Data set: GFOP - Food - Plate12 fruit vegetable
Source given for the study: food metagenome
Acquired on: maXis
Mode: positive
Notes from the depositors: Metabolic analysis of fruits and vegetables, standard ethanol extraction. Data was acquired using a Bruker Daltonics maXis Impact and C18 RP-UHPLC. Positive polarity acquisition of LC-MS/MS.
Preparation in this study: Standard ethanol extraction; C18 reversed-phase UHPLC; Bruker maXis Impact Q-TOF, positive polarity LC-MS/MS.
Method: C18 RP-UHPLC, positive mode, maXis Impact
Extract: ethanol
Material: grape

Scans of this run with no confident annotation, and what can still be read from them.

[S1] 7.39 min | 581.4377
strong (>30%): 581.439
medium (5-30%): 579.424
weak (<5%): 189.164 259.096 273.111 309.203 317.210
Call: Ion formula C32H62NaO7+; adduct and structure open. Another ion of the same compound would help confirm this.

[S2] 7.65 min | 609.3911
strong (>30%): 273.112 [C16H17O4+]
medium (5-30%): 241.085 259.097 [C15H15O4+] 271.097 [C16H15O4+] 272.100 274.115
weak (<5%): 180.138 260.101 423.219 440.245
Call: Tentatively COc1cc(CNC(=O)CCCCC=CC(C)C)cc(-c2cc(CNC(=O)CCCCC=CC(C)C)cc(OC)c2O)c1O (C36H52N2O6, [M+H]+).
Chance of each structure for C36H52N2O6 [M+H]+: COc1cc(CNC(=O)CCCCC=CC(C)C)cc(-c2cc(CNC(=O)CCCCC=CC(C)C)cc(OC)c2O)c1O (0.54) | COc1c(O)ccc(CNC(=O)CCCCC=CC(C)C)c1-c1c(CNC(=O)CCCCC=CC(C)C)ccc(O)c1OC (0.06) | COc1cc(CNC(=O)CCCCC=CC(C)C)cc(-c2c(CNC(=O)CCCCC=CC(C)C)ccc(O)c2OC)c1O (0.06) | COc1cc(CNC(=O)CCCCC=CC(C)C)ccc1Oc1cc(CNC(=O)CCCCC=CC(C)C)cc(OC)c1O (0.05) | other (0.29)

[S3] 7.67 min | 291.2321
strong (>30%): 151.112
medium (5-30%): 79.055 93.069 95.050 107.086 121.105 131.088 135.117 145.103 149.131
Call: Low-mass fragments fit 151.112 C10H15O+, 135.117 C10H15+, 93.069 C7H9+, 79.055 C6H7+. Tentative formulas, best first: C19H31O2+, score 0.41. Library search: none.

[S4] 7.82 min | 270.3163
strong (>30%): 270.315 [C18H40N+ (precursor)]
medium (5-30%): 85.101 [C6H13+]
weak (<5%): 119.083
Call: Ion formula C18H40N+; adduct and structure open. A better scan would help confirm this.

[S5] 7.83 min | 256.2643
strong (>30%): 172.170 [C10H22NO+ (loss of C6H12)] 256.264 [C16H34NO+ (precursor)]
medium (5-30%): 88.077 155.061 173.176 186.186 [C11H24NO+ (loss of C5H10)]
Call: [M+H]+ of C16H33NO; a weak lead is N-hexyldecanamide, CCCCCCCCCC(=O)NCCCCCC or something close to it. Class: Fatty Acyls.
Chance of each structure for C16H33NO [M+H]+: N-hexyldecanamide, CCCCCCCCCC(=O)NCCCCCC (0.42) | amylamine-C11:0, CCCCCCCCCCC(=O)NCCCCC (0.06) | other (0.52)

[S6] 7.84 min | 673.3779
strong (>30%): 409.257 [C21H38NaO6+] 673.378 [C32H58NaO13+ (precursor)]
medium (5-30%): 270.316 287.112 [C11H20NaO7+] 410.261 427.271 [C23H39O7+] 575.509
weak (<5%): 313.276 335.214 577.514
Call: C32H58NaO13+; most likely C32H58O13 as [M+Na]+. No structure assigned.

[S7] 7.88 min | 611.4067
strong (>30%): 259.097 [C15H15O4+] 271.097 [C16H15O4+] 273.113 [C16H17O4+]
medium (5-30%): 241.087 [C15H13O3+] 260.098 272.100 274.116 442.260 [C26H36NO5+]
weak (<5%): 275.118 443.262
Call: [M+H]+ of C36H54N2O6, probably 6'',7''-dihydro-5',5'''-dicapsaicin, COc1cc(CNC(=O)CCCCC=CC(C)C)cc(-c2cc(CNC(=O)CCCCCCC(C)C)cc(OC)c2O)c1O.
Chance of each structure for C36H54N2O6 [M+H]+: 6'',7''-dihydro-5',5'''-dicapsaicin, COc1cc(CNC(=O)CCCCC=CC(C)C)cc(-c2cc(CNC(=O)CCCCCCC(C)C)cc(OC)c2O)c1O (0.72) | other (0.28)

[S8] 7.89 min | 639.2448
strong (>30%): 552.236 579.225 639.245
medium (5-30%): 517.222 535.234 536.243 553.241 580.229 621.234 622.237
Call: C35H35N4O8+; most likely C35H34N4O8 as [M+H]+. No structure assigned.

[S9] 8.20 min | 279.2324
strong (>30%): 81.071 [C6H9+] 95.086 [C7H11+] 109.102 [C8H13+]
medium (5-30%): 67.056 79.055 [C6H7+] 93.071 [C7H9+] 107.086 [C8H11+] 123.116 [C9H15+] 131.085 [C10H11+] 145.101 [C11H13+]
Call: Probably FA 18:3, C18H30O2, as [M+H]+.

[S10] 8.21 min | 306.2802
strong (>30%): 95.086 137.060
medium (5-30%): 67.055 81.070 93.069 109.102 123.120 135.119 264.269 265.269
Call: Ion formula probably C20H36NO+. Much of the strong signal is not assigned to this ion.

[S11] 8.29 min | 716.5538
strong (>30%): 89.062 133.087 [C6H13O3+] 169.195 [C12H25+] 177.113 [C8H17O4+] 213.224 257.248 [C16H33O2+] 301.275 [C18H37O3+] 309.201 589.521 716.551 [C36H78NO12+ (precursor)]
Call: Ion formula probably C36H78NO12+. This spectrum alone may not be enough to confirm it.
Chance of each structure for C36H74O12 [M+NH4]+: CCCCCCCCCCCCCCOCCOCCOCCOCCOCCOCCOCCOCCOCCOCCOCCO (0.29) | other (0.71)

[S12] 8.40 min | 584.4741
strong (>30%): 85.100 [C6H13+] 89.059 [C4H9O2+] 99.081 [C6H11O+] 133.085 169.195 [C12H25+] 177.112 [C8H17O4+] 213.223 257.253 301.276
Call: [M+NH4]+ of C30H62O9; a weak lead is CCCCCCCCCCCCCCOCCOCCOCCOCCOCCOCCOCCOCCO or something close to it. Class: Organooxygen compounds. A better scan would help confirm this.
Chance of each structure for C30H62O9 [M+NH4]+: CCCCCCCCCCCCCCOCCOCCOCCOCCOCCOCCOCCOCCO (0.55) | other (0.45)

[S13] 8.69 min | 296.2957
strong (>30%): 254.285 [C17H36N+ (loss of C2H2O)]
medium (5-30%): 60.048 83.087 [C6H11+] 137.060 142.158 [C9H20N+] 156.173 170.193 198.224 255.287 296.296 [C19H38NO+ (precursor)]
Call: Ion formula probably C19H38NO+. This spectrum alone may not be enough to confirm it.

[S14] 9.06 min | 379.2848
strong (>30%): 133.101 [C10H13+] 161.096 [C11H13O+] 179.107 [C11H15O2+]
medium (5-30%): 93.071 [C7H9+] 105.071 [C8H9+] 107.087 [C8H11+] 121.065 [C8H9O+] 134.105 135.118 [C10H15+] 180.111
Call: C23H39O4+; most likely C23H38O4 as [M+H]+. No structure assigned.
Chance of each structure for C23H38O4 [M+H]+: CCCCCCCCCCCC(=O)OC1CC(C)(C)C2=CC(=O)OC2(C)C1 (in silico) (0.19) | other (0.81)

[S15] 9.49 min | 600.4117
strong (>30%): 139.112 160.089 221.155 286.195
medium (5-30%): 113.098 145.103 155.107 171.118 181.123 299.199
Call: Low-mass fragments fit 155.107 C9H15O2+, 139.112 C9H15O+. No formula scored well. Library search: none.

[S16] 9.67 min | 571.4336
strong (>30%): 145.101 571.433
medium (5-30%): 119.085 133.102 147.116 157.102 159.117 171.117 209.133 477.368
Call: Low-mass fragments fit 171.117 C13H15+, 159.117 C12H15+, 145.101 C11H13+, 133.102 C10H13+, 119.085 C9H11+. No formula scored well. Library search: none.

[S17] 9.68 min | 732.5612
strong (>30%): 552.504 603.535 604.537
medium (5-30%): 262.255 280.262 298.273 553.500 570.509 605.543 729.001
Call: Ion formula C40H78NO10+; adduct and structure open. A better scan would help confirm this.

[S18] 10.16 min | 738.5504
strong (>30%): 738.547
medium (5-30%): 551.502 [C33H68NaO4+] 735.460 736.461
weak (<5%): 148.996 203.052 552.510 597.489 599.501 [C37H68NaO4+] 736.546
Call: Probably HexCer 34:1;O3, C40H77NO9, as [M+Na]+. Another ion of the same compound would help confirm this.

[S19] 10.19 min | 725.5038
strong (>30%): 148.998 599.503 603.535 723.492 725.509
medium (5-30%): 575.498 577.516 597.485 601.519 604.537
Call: Ion formula probably C41H72O8P+. What was isolated is the M+2 isotope of that ion.

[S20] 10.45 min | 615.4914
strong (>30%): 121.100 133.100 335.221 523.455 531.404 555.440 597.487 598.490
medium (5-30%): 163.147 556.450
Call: No formula scored well. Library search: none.

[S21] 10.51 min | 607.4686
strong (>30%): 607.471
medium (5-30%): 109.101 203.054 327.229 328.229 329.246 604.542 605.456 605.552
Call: C38H64NaO4+; most likely C38H64O4 as [M+Na]+. No structure assigned.

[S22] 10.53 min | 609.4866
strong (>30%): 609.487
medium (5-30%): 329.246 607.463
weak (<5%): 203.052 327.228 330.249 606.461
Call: C38H66NaO4+; most likely C38H66O4 as [M+Na]+. No structure assigned.

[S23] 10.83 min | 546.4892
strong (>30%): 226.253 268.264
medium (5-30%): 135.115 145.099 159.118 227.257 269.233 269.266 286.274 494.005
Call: Tentative formulas, best first: C35H64NO3+, score 0.80. If right, neutral C35H63NO3, [M+H]+. Under C35H64NO3+: assigned ions: 286.274 C17H36NO2+, 268.264 C17H34NO+, 226.253 C15H32N+, 159.118 C12H15+. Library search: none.

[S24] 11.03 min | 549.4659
strong (>30%): 107.086 [C8H11+] 121.101 [C9H13+] 147.117 [C11H15+] 149.132 [C11H17+] 159.117 [C12H15+] 161.131 163.149 [C12H19+] 215.181 [C16H23+] 271.242 [C20H31+] 549.466 [C38H61O2+ (precursor)]
Call: C38H61O2+; most likely C38H60O2 as [M+H]+. No structure assigned.

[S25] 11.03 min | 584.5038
strong (>30%): 306.279 [C20H36NO+]
medium (5-30%): 304.263 [C20H34NO+] 307.282 324.290 [C20H38NO2+] 325.293
weak (<5%): 305.267
Call: C38H66NO3+; most likely C38H65NO3 as [M+H]+. No structure assigned.
Chance of each structure for C38H65NO3 [M+H]+: CCC=CCC=CCC=CCCCCCCCC(=O)NCCOC(=O)CCCCCCCC=CCC=CCCCCC (in silico) (0.11) | other (0.89)

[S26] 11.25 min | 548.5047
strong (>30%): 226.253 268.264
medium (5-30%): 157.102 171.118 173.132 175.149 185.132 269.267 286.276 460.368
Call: Tentative formulas, best first: C35H66NO3+, score 0.71. If right, neutral C35H65NO3, [M+H]+. Under C35H66NO3+: fragments: 268.264 C17H34NO+, 226.253 C15H32N+, 175.149 C13H19+, 173.132 C13H17+, 171.118 C13H15+, 157.102 C12H13+. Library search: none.

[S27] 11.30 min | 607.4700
strong (>30%): 607.470 [C38H64NaO4+ (precursor)]
medium (5-30%): 327.229 [C20H32NaO2+] 328.233
weak (<5%): 147.114 203.055 604.538 605.454
Call: C38H64NaO4+; most likely C38H64O4 as [M+Na]+. No structure assigned.
Chance of each structure for C38H64O4 [M+Na]+: CCCCCC=CCC=CCC=CCC=CCCCC(=O)OC(CC=CCCCCCCCC(=O)O)CCCCCC (0.29) | CCC=CCC=CCC=CC(CCCCCCCCC(=O)O)OC(=O)CCCCCCCC=CCC=CCCCCC (0.17) | CCC=CCC=CCC=CCCCCCCCCCC(=O)OC(C=CCC=CCCCCC)CCCCCCC(=O)O (0.09) | other (0.45)

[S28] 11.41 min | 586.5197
strong (>30%): 306.280 [C20H36NO+]
medium (5-30%): 307.282 324.291 [C20H38NO2+] 325.295
weak (<5%): 308.290 583.485
Call: C38H68NO3+; most likely C38H67NO3 as [M+H]+. No structure assigned. Class: Fatty Acyls.
Chance of each structure for C38H67NO3 [M+H]+: CCCCCC=CCC=CCCCCCCCC(=O)NCCOC(=O)CCCCCCCC=CCC=CCCCCC (in silico) (0.17) | CCCCCC=CCC=CCCCCCCCC(=O)N(CCO)C(=O)CCCCCCCC=CCC=CCCCCC (0.14) | other (0.69)

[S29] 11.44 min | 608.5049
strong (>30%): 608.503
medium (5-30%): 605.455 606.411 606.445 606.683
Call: Ion formula probably C38H67NNaO3+. Another ion of the same compound would help confirm this.

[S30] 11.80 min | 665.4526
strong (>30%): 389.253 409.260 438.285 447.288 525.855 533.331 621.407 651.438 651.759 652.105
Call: Ion formula probably C42H64O4P+. What was isolated is the M+2 isotope of that ion.
